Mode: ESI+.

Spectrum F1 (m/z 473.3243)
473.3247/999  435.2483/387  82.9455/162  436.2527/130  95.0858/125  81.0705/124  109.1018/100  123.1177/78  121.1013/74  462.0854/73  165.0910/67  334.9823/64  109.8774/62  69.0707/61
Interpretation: Best ion formula, uncertain: C29H45O5+. A better scan would help confirm this. Retention time: 327 s.

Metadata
Organism or sample type: Rattus norvegicus
Instrument: Q Exactive
This injection: method: C18 reverse phase, positive mode, Q Exactive; treatment: control diet; strain: Sprague Dawley; material: feces; extract: methanol-water methanol-water (1:1); latitude and longitude as deposited: 42.06 N, 87.67 W; time: time point 3; sleep: sleep deprivation
Data set: ONR Primary - Stool and Plasma
Tags: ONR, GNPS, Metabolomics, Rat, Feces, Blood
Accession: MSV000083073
